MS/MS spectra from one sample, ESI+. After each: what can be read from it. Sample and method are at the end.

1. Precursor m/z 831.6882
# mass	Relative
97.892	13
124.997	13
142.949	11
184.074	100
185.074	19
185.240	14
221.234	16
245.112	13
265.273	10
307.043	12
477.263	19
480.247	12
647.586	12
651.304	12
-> Ion formula probably C47H96N2O7P+. RT 8.0 min.

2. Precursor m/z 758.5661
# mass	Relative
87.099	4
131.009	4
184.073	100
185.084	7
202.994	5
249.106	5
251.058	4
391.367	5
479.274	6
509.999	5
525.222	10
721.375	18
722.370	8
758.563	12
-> Fragments: 479.274 C23H44O8P+, 202.994 C3H8O8P+, 184.073 C5H15NO4P+, 131.009 CH8O5P+. Likely formula C42H80NO8P ([M+H]+, ion C42H81NO8P+). Estimated probability 0.90. RT 7.3 min.

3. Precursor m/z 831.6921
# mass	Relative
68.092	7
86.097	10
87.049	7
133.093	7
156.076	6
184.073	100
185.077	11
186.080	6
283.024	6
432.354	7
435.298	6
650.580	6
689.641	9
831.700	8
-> Main product ions: 650.580 C37H81NO5P+, 184.073 C5H15NO4P+, 86.097 C5H12N+. Ion formula probably C47H96N2O7P+. RT 9.2 min.

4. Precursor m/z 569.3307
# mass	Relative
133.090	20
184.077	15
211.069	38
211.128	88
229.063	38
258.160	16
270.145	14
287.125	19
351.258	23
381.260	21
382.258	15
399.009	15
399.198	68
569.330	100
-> Ion formula probably C28H50NaO10+. A better scan would help confirm this. RT 7.8 min.

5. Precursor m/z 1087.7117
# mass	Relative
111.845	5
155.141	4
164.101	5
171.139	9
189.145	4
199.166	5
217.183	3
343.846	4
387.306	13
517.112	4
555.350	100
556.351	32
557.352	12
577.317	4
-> Ion formula probably C56H104NaO18+. A better scan would help confirm this. Some main peaks are unassigned, so the spectrum may be mixed. RT 8.1 min.

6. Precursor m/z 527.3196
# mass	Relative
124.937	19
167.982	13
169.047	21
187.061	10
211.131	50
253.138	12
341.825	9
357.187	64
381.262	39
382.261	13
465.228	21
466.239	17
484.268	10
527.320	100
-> Fragment formulas: 357.187 C16H30NaO7+, 169.047 C6H10NaO4+. [M+Na]+ of C26H48O9; probably Rha-C10-C10, CCCCCCCC(CC(=O)O)OC(=O)CC(CCCCCCC)OC1OC(C)C(O)C(O)C1O or a near isomer. RT 7.4 min.

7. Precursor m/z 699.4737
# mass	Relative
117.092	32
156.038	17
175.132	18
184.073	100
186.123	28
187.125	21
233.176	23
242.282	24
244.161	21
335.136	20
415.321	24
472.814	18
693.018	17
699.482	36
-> Ion formula probably C37H68N2O8P+. RT 9.1 min.

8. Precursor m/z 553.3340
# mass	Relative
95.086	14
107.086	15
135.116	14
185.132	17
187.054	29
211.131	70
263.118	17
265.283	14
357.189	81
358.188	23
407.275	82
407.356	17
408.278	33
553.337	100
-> Ion formula C28H50NaO9+; adduct and structure open. A better scan would help confirm this. RT 7.8 min.

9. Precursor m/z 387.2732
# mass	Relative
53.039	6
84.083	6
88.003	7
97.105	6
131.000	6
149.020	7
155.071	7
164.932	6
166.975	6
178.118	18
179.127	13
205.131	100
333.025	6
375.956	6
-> Ion formula C20H36N4NaO2+; adduct and structure open. A better scan would help confirm this. Estimated probability 0.96. RT 4.0 min.

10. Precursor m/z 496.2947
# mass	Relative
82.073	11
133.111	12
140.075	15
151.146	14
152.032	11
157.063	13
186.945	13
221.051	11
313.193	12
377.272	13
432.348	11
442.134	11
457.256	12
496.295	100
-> Ion formula probably C28H44NNaO3P+. This ion alone may not settle the call. RT 9.0 min.

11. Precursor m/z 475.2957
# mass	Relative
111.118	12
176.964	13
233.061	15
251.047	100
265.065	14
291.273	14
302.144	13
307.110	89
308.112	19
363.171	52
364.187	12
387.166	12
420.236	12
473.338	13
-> Ion formula probably C28H44O4P+. Likely class: Organic phosphoric acids and derivatives. Estimated probability 0.58. RT 8.2 min.
Possible structures for C28H43O4P [M+H]+ (probability): 0.29 bis(4-tert-butylphenyl) 2-ethylhexyl phosphate, CCCCC(CC)COP(=O)(Oc1ccc(C(C)(C)C)cc1)Oc1ccc(C(C)(C)C)cc1 | 0.16 CC(C)(C)CC(C)(C)c1ccc(OP(=O)(O)Oc2ccc(C(C)(C)CC(C)(C)C)cc2)cc1 | 0.55 none of these

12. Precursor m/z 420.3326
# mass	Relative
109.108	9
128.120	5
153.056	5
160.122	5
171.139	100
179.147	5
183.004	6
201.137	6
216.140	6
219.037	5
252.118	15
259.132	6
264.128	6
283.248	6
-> Main product ions: 216.140 C14H18NO+, 171.139 C10H19O2+. Ion formula probably C22H46NO6+. Estimated probability 0.59. RT 8.6 min.

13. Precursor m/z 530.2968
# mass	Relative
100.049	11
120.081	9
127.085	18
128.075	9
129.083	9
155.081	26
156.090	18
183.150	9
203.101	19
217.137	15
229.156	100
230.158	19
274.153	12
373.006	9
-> Assigned ions: 229.156 C11H21N2O3+, 183.150 C10H19N2O+, 155.081 C7H11N2O2+, 100.049 C3H6N3O+. Ion formula probably C27H40N5O6+. Estimated probability 0.60. RT 4.0 min.
Possible structures for C27H39N5O6 [M+H]+ (probability): 0.10 CCC(C)C(NC(=O)C1CCCN1C(=O)C(Cc1ccccc1)NC(=O)C1CCCN1C(=O)CN)C(=O)O | 0.05 CC(C)CC(NC(=O)C1CCCN1C(=O)C(Cc1ccccc1)NC(=O)C1CCCN1C(=O)CN)C(=O)O | 0.03 CC=C(NC(=O)C(C)N)C(=O)NC(Cc1ccccc1)C(=O)N1CCCC1C(=O)NC(CC(C)C)C(=O)O (in silico) | 0.82 none of these

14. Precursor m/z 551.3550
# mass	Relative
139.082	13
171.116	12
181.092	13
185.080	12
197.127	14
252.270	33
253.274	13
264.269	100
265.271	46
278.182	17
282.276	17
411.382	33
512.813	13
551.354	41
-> Ion formula probably C29H52NaO8+. A better scan would help confirm this. Some main peaks are unassigned, so the spectrum may be mixed. RT 9.4 min.

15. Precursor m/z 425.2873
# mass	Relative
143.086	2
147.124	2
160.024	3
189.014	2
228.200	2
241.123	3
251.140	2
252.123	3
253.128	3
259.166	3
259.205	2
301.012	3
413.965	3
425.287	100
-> Ion formula probably C22H42NaO6+. This ion alone may not settle the call. RT 8.6 min.

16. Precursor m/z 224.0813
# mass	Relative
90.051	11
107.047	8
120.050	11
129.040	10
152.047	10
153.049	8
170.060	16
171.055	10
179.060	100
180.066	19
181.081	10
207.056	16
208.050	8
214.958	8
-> [M+H]+ of C13H9N3O, probably phenazine-1-carboxamide, NC(=O)c1cccc2nc3ccccc3nc12. Likely class: Diazanaphthalenes. A better scan would help confirm this. Estimated probability 0.90. RT 4.3 min.
Possible structures for C13H9N3O [M+H]+ (probability): 0.90 phenazine-1-carboxamide, NC(=O)c1cccc2nc3ccccc3nc12 | 0.10 none of these

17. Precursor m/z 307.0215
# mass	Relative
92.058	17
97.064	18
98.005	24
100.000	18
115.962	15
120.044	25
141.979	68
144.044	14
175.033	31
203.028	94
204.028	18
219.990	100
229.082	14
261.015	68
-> Main product ions: 219.990 C10H6NOS2+, 203.028 C10H7N2OS+. Ion formula probably C13H11N2O3S2+. Likely class: Carboxylic acids and derivatives. Estimated probability 0.63. RT 5.1 min.
Possible structures for C13H10N2O3S2 [M+H]+ (probability): 0.38 O=C(O)C1CSC(c2csc(-c3ccccc3O)n2)=N1 | 0.06 O=C(O)C1CSC(C=Cc2nc3ccc(O)cc3s2)=N1 | 0.56 none of these

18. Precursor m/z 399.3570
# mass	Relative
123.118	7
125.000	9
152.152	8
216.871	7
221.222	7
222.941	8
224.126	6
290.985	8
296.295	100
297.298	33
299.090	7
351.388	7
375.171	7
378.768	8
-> Likely formula C23H46N2O3 ([M+H]+, ion C23H47N2O3+). Estimated probability 0.86. RT 6.7 min.
Possible structures for C23H46N2O3 [M+H]+ (probability): 0.49 pendecamaine, CCCCCCCCCCCCCCCC(=O)NCCC[N+](C)(C)CC(=O)[O-] | 0.51 none of these

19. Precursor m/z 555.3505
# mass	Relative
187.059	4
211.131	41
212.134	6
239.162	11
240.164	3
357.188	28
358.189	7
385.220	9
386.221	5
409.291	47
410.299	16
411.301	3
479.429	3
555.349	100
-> Peaks explained: 409.291 C22H42NaO5+, 239.162 C12H24NaO3+, 211.131 C10H20NaO3+. [M+Na]+ of C28H52O9; a weak lead is CCCCCCCCCC(CC(=O)O)OC(=O)CC(CCCCCCC)OC1OC(C)C(O)C(O)C1O or something close to it. Likely class: Fatty Acyls. Estimated probability 0.52. RT 8.1 min.
Possible structures for C28H52O9 [M+Na]+ (probability): 0.40 CCCCCCCCCC(CC(=O)O)OC(=O)CC(CCCCCCC)OC1OC(C)C(O)C(O)C1O | 0.15 CCCCCCCCCC(CC(=O)OC(CCCCCCC)CC(=O)O)OC1OC(C)C(O)C(O)C1O | 0.45 none of these

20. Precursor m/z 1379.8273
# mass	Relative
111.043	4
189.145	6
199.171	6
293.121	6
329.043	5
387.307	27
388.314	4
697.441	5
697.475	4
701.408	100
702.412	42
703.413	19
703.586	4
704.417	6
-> Ion formula C68H124NaO26+; adduct and structure open. This ion alone may not settle the call. Some main peaks are unassigned, so the spectrum may be mixed. RT 7.6 min.

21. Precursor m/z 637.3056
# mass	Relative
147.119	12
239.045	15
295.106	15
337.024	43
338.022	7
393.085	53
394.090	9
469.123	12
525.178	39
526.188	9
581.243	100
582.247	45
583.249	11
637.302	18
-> Assigned ions: 581.243 C29H43O8P2+, 525.178 C25H35O8P2+, 393.085 C15H23O8P2+. Ion formula probably C33H51O8P2+. Estimated probability 0.58. RT 8.7 min.
Possible structures for C33H50O8P2 [M+H]+ (probability): 0.47 CC(C)(C)c1ccc(OP2(=O)OCC3(CO2)COP(=O)(Oc2ccc(C(C)(C)C)cc2C(C)(C)C)OC3)c(C(C)(C)C)c1 | 0.53 none of these

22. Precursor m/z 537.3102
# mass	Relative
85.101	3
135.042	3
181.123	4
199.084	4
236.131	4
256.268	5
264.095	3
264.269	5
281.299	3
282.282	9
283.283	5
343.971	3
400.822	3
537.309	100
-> Ion formula probably C33H42N2NaO3+. This ion alone may not settle the call. RT 9.6 min.

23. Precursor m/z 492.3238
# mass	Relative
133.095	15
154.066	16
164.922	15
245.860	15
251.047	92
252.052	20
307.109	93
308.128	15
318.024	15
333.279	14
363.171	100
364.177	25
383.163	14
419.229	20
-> Fragment formulas: 363.171 C20H28O4P+, 307.109 C16H20O4P+. Ion formula probably C28H47NO4P+. RT 8.2 min.

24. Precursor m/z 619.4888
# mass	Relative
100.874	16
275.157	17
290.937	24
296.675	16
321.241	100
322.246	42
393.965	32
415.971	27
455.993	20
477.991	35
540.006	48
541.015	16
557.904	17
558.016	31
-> Ion formula C36H68NaO6+; adduct and structure open. A better scan would help confirm this. Some main peaks are unassigned, so the spectrum may be mixed. RT 7.2 min.

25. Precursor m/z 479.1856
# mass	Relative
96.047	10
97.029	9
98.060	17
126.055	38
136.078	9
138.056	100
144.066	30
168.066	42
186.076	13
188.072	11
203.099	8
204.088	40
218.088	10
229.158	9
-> Peaks explained: 204.088 C8H14NO5+, 168.066 C8H10NO3+, 138.056 C7H8NO2+, 126.055 C6H8NO2+. Ion formula probably C19H31N2O12+. Estimated probability 0.89. RT 0.7 min.

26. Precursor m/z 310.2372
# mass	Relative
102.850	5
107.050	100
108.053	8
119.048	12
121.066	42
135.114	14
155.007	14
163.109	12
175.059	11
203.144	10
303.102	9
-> Main product ions: 119.048 C8H7O+, 107.050 C7H7O+. Ion formula probably C18H32NO3+. Estimated probability 0.84. RT 7.5 min.

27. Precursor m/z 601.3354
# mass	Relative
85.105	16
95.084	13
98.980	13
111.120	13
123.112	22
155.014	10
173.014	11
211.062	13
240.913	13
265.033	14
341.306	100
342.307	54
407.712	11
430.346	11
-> Peaks explained: 341.306 C21H41O3+, 211.062 C10H11O5+. A weak lead: LPI 18:0, C27H53O12P, [M+H]+. Estimated probability 0.65. RT 7.1 min.

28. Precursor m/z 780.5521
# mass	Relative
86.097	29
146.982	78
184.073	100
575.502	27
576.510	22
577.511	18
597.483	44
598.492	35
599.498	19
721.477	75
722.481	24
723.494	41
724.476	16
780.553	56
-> Fragment formulas: 723.494 C39H73NaO8P+, 721.477 C39H71NaO8P+, 146.982 C2H5NaO4P+. Ion formula probably C42H80NNaO8P+. Likely class: Glycerophospholipids. Estimated probability 0.90. RT 8.9 min.

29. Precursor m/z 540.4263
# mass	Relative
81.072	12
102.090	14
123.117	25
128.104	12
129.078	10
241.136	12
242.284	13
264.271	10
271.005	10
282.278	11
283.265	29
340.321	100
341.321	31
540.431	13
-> Fragment formulas: 340.321 C21H42NO2+, 283.265 C18H35O2+, 282.278 C18H36NO+, 242.284 C16H36N+, 123.117 C9H15+, 102.090 C5H12NO+. Ion formula probably C31H58NO6+. Estimated probability 0.81. RT 7.9 min.

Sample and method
Source given for the study: Homo sapiens
Instrument: maXis
Preparation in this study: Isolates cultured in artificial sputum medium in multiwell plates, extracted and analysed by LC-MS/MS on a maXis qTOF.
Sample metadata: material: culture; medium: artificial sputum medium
Data set: CF Strains ASM Media
